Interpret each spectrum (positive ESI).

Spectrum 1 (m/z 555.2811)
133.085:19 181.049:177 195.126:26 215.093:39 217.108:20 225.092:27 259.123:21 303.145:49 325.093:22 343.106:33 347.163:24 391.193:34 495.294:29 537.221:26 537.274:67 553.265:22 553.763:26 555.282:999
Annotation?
Neutral losses: H2O to 537.274. Tentative formulas, best first: C29H39N4O7+ (score 0.17, explains 87%). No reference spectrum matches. Retention time: 180 s.

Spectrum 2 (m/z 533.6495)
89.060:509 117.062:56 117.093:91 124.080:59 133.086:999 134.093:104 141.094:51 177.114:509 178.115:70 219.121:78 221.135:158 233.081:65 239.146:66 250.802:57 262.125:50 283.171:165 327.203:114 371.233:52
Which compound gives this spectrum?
By mass alone: 117.093 C6H13O2+, 89.060 C4H9O2+. Commonly read as 89.060 (polyethylene glycol unit), though other structures fit. No formula scored well. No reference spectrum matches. Retention time: 231 s.

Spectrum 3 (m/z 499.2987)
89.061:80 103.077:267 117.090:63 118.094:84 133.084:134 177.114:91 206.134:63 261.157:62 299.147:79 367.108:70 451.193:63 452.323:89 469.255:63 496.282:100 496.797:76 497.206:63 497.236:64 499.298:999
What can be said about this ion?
By mass alone: 103.077 C5H11O2+, 89.061 C4H9O2+. Commonly read as 89.061 (polyethylene glycol unit), though other structures fit. No formula scored well. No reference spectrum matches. Retention time: 281 s.

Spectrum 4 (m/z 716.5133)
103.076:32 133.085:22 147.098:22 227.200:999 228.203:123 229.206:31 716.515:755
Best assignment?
[M+NH4]+ of C35H70O13; a weak lead is CCCCCCCCCCCC(=O)OCCOCCOCCOCCOCCOCCOCCOCCOCCOCCOCCOC or something close to it. Estimated probability 0.61. Retention time: 402 s.
Structure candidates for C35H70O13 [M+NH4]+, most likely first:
CCCCCCCCCCCC(=O)OCCOCCOCCOCCOCCOCCOCCOCCOCCOCCOCCOC, p=0.61
not listed, p=0.39
Peaks:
m/z 716.515 precursor
m/z 227.200 C14H27O2+

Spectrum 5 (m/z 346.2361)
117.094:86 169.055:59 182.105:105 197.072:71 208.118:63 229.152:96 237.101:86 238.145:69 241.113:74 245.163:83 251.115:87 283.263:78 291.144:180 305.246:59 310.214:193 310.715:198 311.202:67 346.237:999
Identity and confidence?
Neutral losses: H2O + NH3 to 311.202, 2 H2O to 310.214. No formula scored well. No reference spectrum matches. Retention time: 458 s.

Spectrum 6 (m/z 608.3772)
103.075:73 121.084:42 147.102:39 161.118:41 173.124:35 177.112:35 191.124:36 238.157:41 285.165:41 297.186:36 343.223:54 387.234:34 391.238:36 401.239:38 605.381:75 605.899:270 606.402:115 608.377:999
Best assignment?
By mass alone: 121.084 C5H13O3+. No formula scored well. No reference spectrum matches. Retention time: 316 s.

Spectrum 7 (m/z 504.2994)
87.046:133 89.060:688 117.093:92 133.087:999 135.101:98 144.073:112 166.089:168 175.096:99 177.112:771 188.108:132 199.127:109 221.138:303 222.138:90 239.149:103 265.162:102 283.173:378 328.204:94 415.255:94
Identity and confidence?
By mass alone: 135.101 C6H15O3+, 117.093 C6H13O2+, 89.060 C4H9O2+, 87.046 C4H7O2+. Commonly read as 89.060 (polyethylene glycol unit), though other structures fit. No formula scored well. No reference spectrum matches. Retention time: 228 s.

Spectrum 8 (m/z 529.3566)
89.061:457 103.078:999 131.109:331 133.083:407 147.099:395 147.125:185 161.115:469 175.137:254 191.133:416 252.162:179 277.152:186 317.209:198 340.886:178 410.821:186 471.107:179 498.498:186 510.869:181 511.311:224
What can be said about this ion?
By mass alone: 147.125 C5H15N4O+, 89.061 C4H9O2+. Commonly read as 89.061 (polyethylene glycol unit), though other structures fit. No formula scored well. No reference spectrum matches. Retention time: 321 s.

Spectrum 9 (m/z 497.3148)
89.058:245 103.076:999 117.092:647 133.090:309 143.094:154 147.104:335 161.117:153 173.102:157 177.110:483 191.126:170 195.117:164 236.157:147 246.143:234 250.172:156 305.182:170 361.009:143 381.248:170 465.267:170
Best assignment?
By mass alone: 89.058 C4H9O2+. Commonly read as 89.058 (polyethylene glycol unit), though other structures fit. No formula scored well. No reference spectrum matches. Retention time: 280 s.

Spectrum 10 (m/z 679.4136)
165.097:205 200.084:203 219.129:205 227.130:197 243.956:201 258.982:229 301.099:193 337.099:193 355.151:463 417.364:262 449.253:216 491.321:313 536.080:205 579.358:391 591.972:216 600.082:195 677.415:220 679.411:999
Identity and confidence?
Ion formula probably C30H63O16+. The call may need more than this one scan. Retention time: 347 s.

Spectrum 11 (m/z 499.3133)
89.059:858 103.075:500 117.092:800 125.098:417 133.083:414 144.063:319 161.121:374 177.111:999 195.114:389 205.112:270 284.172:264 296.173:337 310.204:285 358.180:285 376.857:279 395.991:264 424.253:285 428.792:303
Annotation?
By mass alone: 89.059 C4H9O2+. Commonly read as 89.059 (polyethylene glycol unit), though other structures fit. No formula scored well. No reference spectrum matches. Retention time: 287 s.

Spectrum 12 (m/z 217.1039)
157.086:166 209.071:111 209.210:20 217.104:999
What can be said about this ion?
Ion formula probably C6H13N6O3+. Retention time: 52 s.

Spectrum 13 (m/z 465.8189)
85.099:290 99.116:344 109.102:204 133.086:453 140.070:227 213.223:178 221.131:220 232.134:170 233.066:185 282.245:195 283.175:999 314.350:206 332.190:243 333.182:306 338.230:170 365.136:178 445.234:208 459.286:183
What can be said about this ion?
By mass alone: 99.116 C7H15+, 85.099 C6H13+. No formula scored well. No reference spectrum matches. Retention time: 392 s.

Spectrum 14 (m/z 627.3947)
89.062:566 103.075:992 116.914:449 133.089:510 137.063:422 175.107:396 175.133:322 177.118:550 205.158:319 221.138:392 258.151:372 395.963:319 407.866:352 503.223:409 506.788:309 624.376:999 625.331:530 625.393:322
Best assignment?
By mass alone: 89.062 C4H9O2+. Commonly read as 89.062 (polyethylene glycol unit), though other structures fit. No formula scored well. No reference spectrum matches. Retention time: 296 s.

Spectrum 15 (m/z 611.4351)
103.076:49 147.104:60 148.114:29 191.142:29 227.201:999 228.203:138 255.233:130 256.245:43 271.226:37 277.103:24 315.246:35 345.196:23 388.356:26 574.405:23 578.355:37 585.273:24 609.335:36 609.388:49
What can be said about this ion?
Ion formula probably C31H63O11+. Estimated probability 0.59. Retention time: 405 s.
Structure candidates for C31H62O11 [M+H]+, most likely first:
CCCCCCCCCCCC(=O)OCCOCCOCCOCCOCCOCCOCCOCCOCCOC, p=0.38
not listed, p=0.62
Peaks:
m/z 255.233 C16H31O2+
m/z 227.201 C14H27O2+
m/z 147.104 C7H15O3+
m/z 103.076 C5H11O2+

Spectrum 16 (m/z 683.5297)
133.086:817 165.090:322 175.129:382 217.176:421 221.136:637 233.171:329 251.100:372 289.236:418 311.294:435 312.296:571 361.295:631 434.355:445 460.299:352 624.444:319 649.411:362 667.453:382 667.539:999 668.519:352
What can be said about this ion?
Ion formula probably C36H75O11+. A better scan would help confirm this. Much of the strong signal is not assigned to this ion. Retention time: 471 s.

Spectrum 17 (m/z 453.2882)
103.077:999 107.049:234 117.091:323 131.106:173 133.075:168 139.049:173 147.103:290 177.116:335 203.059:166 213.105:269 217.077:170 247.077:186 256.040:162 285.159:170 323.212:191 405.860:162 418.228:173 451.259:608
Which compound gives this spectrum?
By mass alone: 103.077 C5H11O2+. No formula scored well. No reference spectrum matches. Retention time: 278 s.

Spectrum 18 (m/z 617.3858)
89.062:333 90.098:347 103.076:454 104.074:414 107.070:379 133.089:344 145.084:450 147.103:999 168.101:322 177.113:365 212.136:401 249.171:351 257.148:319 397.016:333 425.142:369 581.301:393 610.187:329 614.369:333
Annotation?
By mass alone: 107.070 C4H11O3+, 89.062 C4H9O2+. Commonly read as 89.062 (polyethylene glycol unit), though other structures fit. No formula scored well. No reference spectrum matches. Retention time: 265 s.

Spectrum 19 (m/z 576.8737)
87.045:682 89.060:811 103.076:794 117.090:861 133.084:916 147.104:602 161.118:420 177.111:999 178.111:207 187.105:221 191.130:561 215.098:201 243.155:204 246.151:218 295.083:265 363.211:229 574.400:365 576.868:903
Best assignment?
By mass alone: 89.060 C4H9O2+, 87.045 C4H7O2+. Commonly read as 89.060 (polyethylene glycol unit), though other structures fit. No formula scored well. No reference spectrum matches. Retention time: 305 s.

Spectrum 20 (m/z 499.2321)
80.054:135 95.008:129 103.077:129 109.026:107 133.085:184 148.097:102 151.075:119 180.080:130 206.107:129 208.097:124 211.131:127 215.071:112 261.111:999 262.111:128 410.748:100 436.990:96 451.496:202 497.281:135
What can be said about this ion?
Ion formula probably C26H36NaO8+. A better scan would help confirm this. Estimated probability 0.83. Retention time: 248 s.
Peaks:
m/z 215.071 C13H11O3+
m/z 133.085 C6H13O3+
m/z 109.026 C4H6NaO2+
m/z 103.077 C5H11O2+

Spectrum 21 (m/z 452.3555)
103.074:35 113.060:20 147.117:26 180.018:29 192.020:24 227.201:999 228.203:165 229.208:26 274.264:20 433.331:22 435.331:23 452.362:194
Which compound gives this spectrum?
[M+NH4]+ of C23H46O7; probably CCCCCCCCCCCC(=O)OCCOCCOCCOCCOCCOC or a near isomer. Class: Fatty Acyls. Estimated probability 0.70. Retention time: 414 s.
Structure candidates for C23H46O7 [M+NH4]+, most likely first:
CCCCCCCCCCCC(=O)OCCOCCOCCOCCOCCOC, p=0.70
not listed, p=0.30
Peaks:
m/z 452.362 precursor
m/z 227.201 C14H27O2+

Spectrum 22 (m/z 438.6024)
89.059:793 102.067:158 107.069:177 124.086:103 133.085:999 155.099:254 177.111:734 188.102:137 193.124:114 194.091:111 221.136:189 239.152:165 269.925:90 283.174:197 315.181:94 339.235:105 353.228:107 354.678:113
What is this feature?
By mass alone: 107.069 C4H11O3+, 89.059 C4H9O2+. Commonly read as 89.059 (polyethylene glycol unit), though other structures fit. No formula scored well. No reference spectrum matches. Retention time: 223 s.

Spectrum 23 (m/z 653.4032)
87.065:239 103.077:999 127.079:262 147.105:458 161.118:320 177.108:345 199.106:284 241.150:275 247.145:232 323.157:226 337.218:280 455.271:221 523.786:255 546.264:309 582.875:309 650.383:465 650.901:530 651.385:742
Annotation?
By mass alone: 103.077 C5H11O2+. No formula scored well. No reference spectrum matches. Retention time: 285 s.

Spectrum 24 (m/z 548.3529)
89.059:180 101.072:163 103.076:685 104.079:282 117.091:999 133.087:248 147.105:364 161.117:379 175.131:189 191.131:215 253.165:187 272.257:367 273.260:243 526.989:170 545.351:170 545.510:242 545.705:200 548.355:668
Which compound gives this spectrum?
By mass alone: 101.072 C4H9N2O+, 89.059 C4H9O2+. Commonly read as 89.059 (polyethylene glycol unit), though other structures fit. No formula scored well. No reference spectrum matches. Retention time: 291 s.

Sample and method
Sample origin: Homo sapiens
Instrument: maXis
Preparation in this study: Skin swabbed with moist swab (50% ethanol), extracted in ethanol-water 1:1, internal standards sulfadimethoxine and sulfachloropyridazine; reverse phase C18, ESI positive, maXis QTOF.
This injection: extract: ethanol-water 1:1; material: facial skin swab; method: C18 reverse phase, ESI positive, maXis; clinical group: healthy
Title: Shiseido skin samples
Accession: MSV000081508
